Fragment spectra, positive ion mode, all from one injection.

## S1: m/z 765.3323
145.0459:48 167.0685:999[C9H11O3+] 168.0708:139 193.0846:122[C11H13O3+] 211.0963:131[C11H15O4+] 212.0986:33 622.0347:31 644.0159:31
Which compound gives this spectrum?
Ion formula probably C38H53O16+. It comes off at 297 s.

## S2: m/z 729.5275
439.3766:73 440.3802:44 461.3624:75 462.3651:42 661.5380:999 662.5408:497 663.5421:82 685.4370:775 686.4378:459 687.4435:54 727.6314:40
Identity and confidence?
Ion formula probably C41H76O8P+. The selected precursor is its M+2 isotope peak. It comes off at 727 s.

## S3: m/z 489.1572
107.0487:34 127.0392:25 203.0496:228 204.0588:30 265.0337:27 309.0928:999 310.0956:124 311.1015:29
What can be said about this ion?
Ion formula probably C20H26N4NaO9+. Another ion of the same compound would help confirm this. It comes off at 41 s.

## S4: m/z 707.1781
163.0363:90 269.0836:62[C9H17O9+] 273.0587:35 295.0592:597 296.0608:141 297.0744:86 313.0684:160 325.0749:50 365.0833:999 366.0876:198 367.0925:36 399.0630:38 644.0140:74
What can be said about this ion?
Ion formula probably C30H36NaO18+. It comes off at 106 s.

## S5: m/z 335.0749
117.0329:35 135.0427:217[C8H7O2+] 139.0388:26 145.0272:179[C9H5O2+ (loss of C7H10O6)] 163.0374:999[C9H7O3+ (loss of C7H8O5)] 164.0407:46 167.0355:94
Identity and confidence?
Ion formula probably C16H15O8+. It comes off at 197 s.

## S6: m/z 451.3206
268.2621:999[C17H34NO+ (loss of C5H13NO4S)] 269.2665:229 317.0680:48
What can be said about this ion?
Tentatively CCCCCCCCCCCCCC(=O)NCCC[N+](C)(C)CC(O)CS(=O)(=O)[O-] or a related isomer (C22H46N2O5S, [M+H]+). It comes off at 376 s.
Chance of each structure for C22H46N2O5S [M+H]+: CCCCCCCCCCCCCC(=O)NCCC[N+](C)(C)CC(O)CS(=O)(=O)[O-]: 0.68 | something else: 0.32

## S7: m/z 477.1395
153.0187:26 181.0481:93[C9H9O4+] 195.0247:25 315.0470:26 316.0758:41 317.0649:427[C16H13O7+ (loss of C7H12O4)] 318.0681:112 319.0433:581[C15H11O8+ (loss of C8H14O3)] 320.0494:42 331.0266:29 331.0814:999[C17H15O7+ (loss of C6H10O4)] 332.0839:206 333.0874:31 475.2486:41
Which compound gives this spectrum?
Ion formula probably C23H25O11+. It comes off at 212 s.

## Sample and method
Source given for the study: food metagenome
Instrument: maXis
Preparation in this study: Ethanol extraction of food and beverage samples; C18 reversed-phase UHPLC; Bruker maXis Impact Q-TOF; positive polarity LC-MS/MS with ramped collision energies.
Sample: extract: ethanol; material: food and beverage; method: C18 RP-UHPLC, Bruker maXis Impact Q-TOF, positive mode LC-MS/MS
Study: Global Foodomics dataset 3500
